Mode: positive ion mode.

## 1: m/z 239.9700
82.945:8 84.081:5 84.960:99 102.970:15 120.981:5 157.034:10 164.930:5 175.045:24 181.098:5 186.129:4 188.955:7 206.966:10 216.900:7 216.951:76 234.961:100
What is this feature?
Likely inorganic or metal-containing ion. RT = 0.6 min

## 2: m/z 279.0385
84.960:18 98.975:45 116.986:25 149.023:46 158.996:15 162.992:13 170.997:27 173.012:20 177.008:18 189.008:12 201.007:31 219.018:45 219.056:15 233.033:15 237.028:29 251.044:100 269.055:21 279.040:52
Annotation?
Reads as calcium adduct ion (CaC8H15O8+). RT = 0.8 min

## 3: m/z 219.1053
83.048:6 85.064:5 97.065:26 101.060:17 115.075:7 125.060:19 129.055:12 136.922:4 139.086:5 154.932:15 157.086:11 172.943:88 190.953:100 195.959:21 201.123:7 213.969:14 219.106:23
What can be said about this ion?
Best ion formula, uncertain: C10H19O3S+. A better scan would help confirm this. Some main peaks are unassigned, so the spectrum may be mixed. RT = 0.7 min

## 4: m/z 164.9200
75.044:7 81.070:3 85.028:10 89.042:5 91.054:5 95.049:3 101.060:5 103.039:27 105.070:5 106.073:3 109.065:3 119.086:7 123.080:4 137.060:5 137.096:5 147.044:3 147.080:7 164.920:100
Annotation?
Not annotated. RT = 0.6 min

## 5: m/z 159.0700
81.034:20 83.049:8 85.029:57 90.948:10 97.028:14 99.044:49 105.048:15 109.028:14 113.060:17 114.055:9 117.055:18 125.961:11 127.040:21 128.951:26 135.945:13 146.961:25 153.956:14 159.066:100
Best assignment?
Likely inorganic or metal-containing ion. A better scan would help confirm this. RT = 1.1 min

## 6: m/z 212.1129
85.029:100[C4H5O2+] 87.044:7[C4H7O2+] 91.039:51[C3H7O3+] 97.028:31[C5H5O2+] 99.044:13[C5H7O2+] 109.028:6[C6H5O2+] 113.963:4 127.039:52[C6H7O3+ (CH11NO3 lost)] 145.050:74[C6H9O4+ (CH9NO2 lost)] 159.066:10[C7H11O4+ (2 H2O + NH3 lost)] 163.060:51[C6H11O5+ (CH7NO lost)] 177.076:9[C7H13O5+ (H2O + NH3 lost)] 189.001:5
What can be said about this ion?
Tentatively Methyl beta-galactoside, COC1OC(CO)C(O)C(O)C1O or a related isomer (C7H14O6, [M+NH4]+). Likely class: Organooxygen compounds. RT = 0.8 min.
Ranked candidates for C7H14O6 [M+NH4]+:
0.51 Methyl beta-galactoside, COC1OC(CO)C(O)C(O)C1O
0.11 1-(5-hydroxy-4-methoxy-1,3-dioxan-2-yl)ethane-1,2-diol, COC1OC(C(O)CO)OCC1O
0.38 none of these

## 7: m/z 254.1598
85.029:45[C4H5O2+] 87.044:32[C4H7O2+] 89.060:31[C4H9O2+] 93.010:42 97.028:32[C5H5O2+] 99.044:36[C5H7O2+] 100.112:46 101.023:32[C4H5O3+] 127.039:100[C6H7O3+] 144.102:56 145.050:40 155.034:35 159.066:34[C7H11O4+ (C3H13NO2 lost)] 169.050:87 187.060:74 201.076:42 205.071:40 219.086:72
Identity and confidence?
Best ion formula, uncertain: C10H24NO6+. This spectrum alone may not be enough to confirm it. RT = 0.9 min

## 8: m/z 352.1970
83.049:9[C5H7O+] 85.029:12[C4H5O2+] 88.076:5[C4H10NO+] 97.029:8[C5H5O2+] 111.044:8[C6H7O2+] 115.039:12[C5H7O3+] 126.055:10[C6H8NO2+] 128.071:9[C6H10NO2+] 144.102:15[C7H14NO2+] 160.097:5[C7H14NO3+] 170.081:7[C8H12NO3+] 174.113:14[C8H16NO3+] 179.034:21[C9H7O4+] 188.092:6[C8H14NO4+] 196.060:5 239.055:6 316.102:6 352.199:100[precursor]
Which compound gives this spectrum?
Best ion formula, uncertain: C15H30NO8+. RT = 0.9 min

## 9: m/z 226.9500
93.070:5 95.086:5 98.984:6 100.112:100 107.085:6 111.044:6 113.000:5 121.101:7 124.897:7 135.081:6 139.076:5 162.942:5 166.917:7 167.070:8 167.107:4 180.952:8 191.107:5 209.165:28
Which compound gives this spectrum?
Likely inorganic or metal-containing ion. A better scan would help confirm this. RT = 0.6 min

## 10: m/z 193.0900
87.044:8[C4H7O2+] 99.044:7[C5H7O2+ (C3H10OS lost)] 103.039:17[C4H7O3+ (C4H10S lost)] 113.060:8[C6H9O2+ (C2H8OS lost)] 131.070:100[C6H11O3+ (C2H6S lost)] 161.100:9 174.952:4 193.089:11[precursor]
Annotation?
Likely formula C8H17O3S ([M]+, ion C8H17O3S+). RT = 0.8 min.
Ranked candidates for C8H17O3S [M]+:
0.14 COC(=O)CC(O)CC[S+](C)C (in silico)
0.86 none of these

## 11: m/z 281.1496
84.044:2[C4H6NO+] 96.044:1[C5H6NO+] 98.060:1[C5H8NO+] 99.044:1[C5H7O2+] 111.044:1[C6H7O2+] 123.080:1[C8H11O+] 126.055:14[C6H8NO2+] 127.038:1[C6H7O3+] 138.055:8[C7H8NO2+] 144.066:6[C6H10NO3+] 168.066:4[C8H10NO3+] 186.076:9[C8H12NO4+ (C6H9N lost)] 204.087:17 218.102:2 236.113:4 245.129:23[C14H17N2O2+ (2 H2O lost)] 263.139:25[C14H19N2O3+ (H2O lost)] 281.150:100[precursor]
What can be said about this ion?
Best ion formula, uncertain: C14H21N2O4+. RT = 0.7 min

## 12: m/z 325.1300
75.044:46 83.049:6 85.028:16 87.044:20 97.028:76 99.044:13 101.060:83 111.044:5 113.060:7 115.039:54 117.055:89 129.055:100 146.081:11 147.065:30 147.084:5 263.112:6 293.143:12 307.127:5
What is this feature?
Low-mass fragments fit 147.065 C6H11O4+, 146.081 C6H12NO3+, 129.055 C6H9O3+, 117.055 C5H9O3+, 115.039 C5H7O3+, 113.060 C6H9O2+, 111.044 C6H7O2+, 101.060 C5H9O2+, 99.044 C5H7O2+, 97.028 C5H5O2+, 87.044 C4H7O2+, 85.028 C4H5O2+, 83.049 C5H7O+, 75.044 C3H7O2+. RT = 0.9 min

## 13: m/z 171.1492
79.054:10[C6H7+ (C3H12N2O lost)] 81.034:31[C5H5O+ (C4H14N2 lost)] 81.070:21[C6H9+ (C3H10N2O lost)] 83.049:13[C5H7O+ (C4H12N2 lost)] 83.086:17[C6H11+ (C3H8N2O lost)] 89.071:77[C3H9N2O+ (C6H10 lost)] 97.029:9 97.065:7[C6H9O+ (C3H10N2 lost)] 109.028:11 109.065:16 111.044:24 111.056:7 125.060:9 127.075:8 139.039:6 153.055:12 156.024:16 171.149:100[precursor]
Which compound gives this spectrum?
Likely formula C9H18N2O ([M+H]+, ion C9H19N2O+). RT = 0.8 min

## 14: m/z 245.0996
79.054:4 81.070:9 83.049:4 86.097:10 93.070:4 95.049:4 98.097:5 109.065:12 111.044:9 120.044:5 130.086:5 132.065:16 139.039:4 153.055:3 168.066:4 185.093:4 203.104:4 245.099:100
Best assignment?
Low-mass fragments fit 168.066 C8H10NO3+, 109.065 C7H9O+, 98.097 C6H12N+, 95.049 C6H7O+, 93.070 C7H9+, 86.097 C5H12N+, 83.049 C5H7O+, 81.070 C6H9+, 79.054 C6H7+. Often a marker: 86.097 (leucine or isoleucine immonium); isomers are possible. RT = 1.1 min

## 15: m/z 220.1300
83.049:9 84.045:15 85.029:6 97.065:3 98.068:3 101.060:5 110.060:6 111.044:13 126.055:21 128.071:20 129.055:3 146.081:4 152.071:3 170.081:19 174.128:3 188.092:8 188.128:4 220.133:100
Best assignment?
Low-mass fragments fit 146.081 C6H12NO3+, 129.055 C6H9O3+, 128.071 C6H10NO2+, 126.055 C6H8NO2+, 111.044 C6H7O2+, 110.060 C6H8NO+, 101.060 C5H9O2+, 97.065 C6H9O+, 85.029 C4H5O2+, 84.045 C4H6NO+, 83.049 C5H7O+. Often a marker: 84.045 (glutamate or glutamine fragment); isomers are possible. RT = 0.7 min

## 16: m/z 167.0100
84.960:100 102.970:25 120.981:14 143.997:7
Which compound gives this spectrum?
Reads as calcium adduct ion (CaC3H8N2O2Na+). RT = 0.7 min

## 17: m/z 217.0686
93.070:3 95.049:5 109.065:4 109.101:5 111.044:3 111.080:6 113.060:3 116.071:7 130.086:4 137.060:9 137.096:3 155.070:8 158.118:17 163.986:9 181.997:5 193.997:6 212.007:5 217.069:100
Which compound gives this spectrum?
Best ion formula, uncertain: C7H14NaO6+. A better scan would help confirm this. RT = 0.6 min

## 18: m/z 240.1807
85.029:13[C4H5O2+] 87.044:15[C4H7O2+] 89.060:45[C4H9O2+] 99.044:18[C5H7O2+] 113.023:7 127.039:13 133.086:27 141.055:7 155.034:44 159.066:8 169.049:12 173.046:9 177.112:7[C8H17O4+ (C2H9NO lost)] 187.061:7 191.055:9 195.123:100[C8H19O5+ (C2H7N lost)] 205.071:8 222.149:11
What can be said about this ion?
Likely formula C10H22O5 ([M+NH4]+, ion C10H26NO5+). RT = 0.7 min

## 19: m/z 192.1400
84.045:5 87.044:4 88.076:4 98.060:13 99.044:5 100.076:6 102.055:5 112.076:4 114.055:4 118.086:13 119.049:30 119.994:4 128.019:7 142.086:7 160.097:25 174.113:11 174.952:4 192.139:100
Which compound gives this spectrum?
Tentatively DEET, CCN(CC)C(=O)c1cccc(C)c1 or a related isomer (C12H17NO, [M+H]+). RT = 0.7 min

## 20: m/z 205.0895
83.049:45[C5H7O+] 87.044:24[C4H7O2+] 97.065:7[C6H9O+] 111.044:100[C6H7O2+ (C3H10OS lost)] 113.060:31[C6H9O2+ (C3H8OS lost)] 115.039:100[C5H7O3+ (C4H10S lost)] 115.075:21[C6H11O2+ (C3H6OS lost)] 143.070:57[C7H11O3+ (C2H6S lost)] 205.089:64[precursor]
What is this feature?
Best ion formula, uncertain: C9H17O3S+. RT = 1.0 min.
Ranked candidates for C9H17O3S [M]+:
0.14 COC(=O)CCC(=O)CC[S+](C)C (in silico)
0.86 none of these

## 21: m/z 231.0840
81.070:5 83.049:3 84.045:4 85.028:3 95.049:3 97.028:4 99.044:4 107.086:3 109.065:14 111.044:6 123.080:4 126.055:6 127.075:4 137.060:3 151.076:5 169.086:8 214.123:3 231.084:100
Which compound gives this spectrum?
Low-mass fragments fit 126.055 C6H8NO2+, 107.086 C8H11+, 95.049 C6H7O+, 84.045 C4H6NO+, 81.070 C6H9+. Often a marker: 84.045 (glutamate or glutamine fragment); isomers are possible. RT = 1.1 min

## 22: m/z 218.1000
84.044:21[C4H6NO+] 96.044:16[C5H6NO+] 98.060:16[C5H8NO+] 101.017:15 108.044:5[C6H6NO+] 109.028:5[C6H5O2+] 111.044:7[C6H7O2+] 124.039:5[C6H6NO2+ (C3H10O3 lost)] 126.055:40[C6H8NO2+ (C3H8O3 lost)] 138.055:100[C7H8NO2+ (C2H8O3 lost)] 140.071:16[C7H10NO2+ (C2H6O3 lost)] 141.055:6[C7H9O3+ (C2H7NO2 lost)] 144.065:9[C6H10NO3+ (C3H6O2 lost)] 158.081:20[C7H12NO3+ (C2H4O2 lost)] 168.066:15[C8H10NO3+ (CH6O2 lost)] 182.081:11[C9H12NO3+ (2 H2O lost)] 200.091:11[C9H14NO4+ (H2O lost)] 218.102:16[precursor]
Best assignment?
Likely formula C9H15NO5 ([M+H]+, ion C9H16NO5+). RT = 0.8 min

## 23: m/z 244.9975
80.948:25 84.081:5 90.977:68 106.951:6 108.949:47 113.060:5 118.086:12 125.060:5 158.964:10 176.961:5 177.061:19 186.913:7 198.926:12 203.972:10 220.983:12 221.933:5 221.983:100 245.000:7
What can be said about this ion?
Likely inorganic or metal-containing ion. RT = 0.6 min

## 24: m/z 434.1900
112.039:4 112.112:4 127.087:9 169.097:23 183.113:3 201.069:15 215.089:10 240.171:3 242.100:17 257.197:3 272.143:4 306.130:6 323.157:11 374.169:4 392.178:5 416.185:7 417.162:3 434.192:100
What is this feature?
Neutral losses: NH3 to 417.162, C2H4O2 to 374.169. Candidate ion formulas, none certain: C25H28N3O2S+ (75% of fragment height). Top candidate: [M+H]+ of C25H27N3O2S. If C25H28N3O2S+: fragments: 417.162 C25H25N2O2S+, 374.169 C23H24N3S+, 323.157 C20H23N2S+, 242.100 C15H16NS+, 215.089 C14H15S+, 183.113 C9H15N2O2+, 169.097 C8H13N2O2+, 127.087 C6H11N2O+, 112.112 C7H14N+, 112.039 C5H6NO2+. RT = 1.1 min

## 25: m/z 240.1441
85.029:29[C4H5O2+] 87.044:19[C4H7O2+] 89.060:59[C4H9O2+] 99.044:16[C5H7O2+] 111.044:16[C6H7O2+] 117.054:10[C5H9O3+] 123.043:12[C7H7O2+] 127.039:34[C6H7O3+] 133.086:37[C6H13O3+] 145.050:12[C6H9O4+ (C3H13NO2 lost)] 155.034:59 163.076:11 169.050:32 173.044:31 180.065:14 187.060:18 195.123:100[C8H19O5+ (CH3NO lost)] 205.071:29
What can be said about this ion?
Ion formula C9H22NO6+; adduct and structure open. A better scan would help confirm this. RT = 0.8 min

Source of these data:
Source given for the study: environmental samples
Instrument: Q Exactive
Material: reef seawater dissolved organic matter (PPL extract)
Extract: solid-phase extraction (PPL)
Setting: coral reef, Moorea
Data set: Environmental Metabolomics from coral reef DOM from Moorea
